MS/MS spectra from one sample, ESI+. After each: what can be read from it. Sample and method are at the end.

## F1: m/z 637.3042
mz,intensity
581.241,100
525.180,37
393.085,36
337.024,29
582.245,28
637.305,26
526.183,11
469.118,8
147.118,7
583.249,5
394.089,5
Tentative composition C33H51O8P2+. (p = 0.58). Eluted at 486 s.
Peak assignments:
- 637.305 C33H51O8P2+ (precursor)
- 581.241 C29H43O8P2+
- 525.180 C25H35O8P2+
- 469.118 C21H27O8P2+
- 393.085 C15H23O8P2+
Candidates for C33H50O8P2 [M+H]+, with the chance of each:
- CC(C)(C)c1ccc(OP2(=O)OCC3(CO2)COP(=O)(Oc2ccc(C(C)(C)C)cc2C(C)(C)C)OC3)c(C(C)(C)C)c1, p=0.47
- none of these, p=0.53

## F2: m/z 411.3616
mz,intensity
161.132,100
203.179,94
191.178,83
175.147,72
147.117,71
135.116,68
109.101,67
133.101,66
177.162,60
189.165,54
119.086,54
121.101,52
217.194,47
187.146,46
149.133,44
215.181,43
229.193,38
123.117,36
Likely formula C29H46O ([M+H]+, ion C29H47O+). (p = 0.83). Eluted at 486 s.
Peak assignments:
- 203.179 C15H23+
- 191.178 C14H23+
- 175.147 C13H19+
- 161.132 C12H17+
- 149.133 C11H17+
- 147.117 C11H15+
- 135.116 C10H15+
- 133.101 C10H13+
- 123.117 C9H15+
- 121.101 C9H13+
- 119.086 C9H11+
- 109.101 C8H13+
Candidates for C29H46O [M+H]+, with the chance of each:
- CC1(C)CCC2CCC3(C)C(=CCC4C5(C)CCC(=O)C(C)(C)C5CCC43C)C2C1, p=0.29
- CC1CCC2(C)CCC3(C)C(=CCC4C5(C)CCC(=O)C(C)C5CCC43C)C2C1C, p=0.03
- none of these, p=0.68

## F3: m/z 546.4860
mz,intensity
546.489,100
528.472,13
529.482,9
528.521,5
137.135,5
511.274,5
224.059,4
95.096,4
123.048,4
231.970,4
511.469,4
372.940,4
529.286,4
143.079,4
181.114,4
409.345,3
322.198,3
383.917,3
Ion formula C35H64NO3+; adduct and structure open. This scan alone may not settle the call. Eluted at 482 s.

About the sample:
Organism: Mus musculus
Mass spectrometer: impact
Material: caecum tissue
Method: C18 RP-UHPLC, Bruker Maxis Impact, positive ESI
Extract: methanol-water (1:1)
Health: healthy
Study: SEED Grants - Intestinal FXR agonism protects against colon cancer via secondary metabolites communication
Keywords: SEED Grants, Mouse, GNPS, Metabolomics
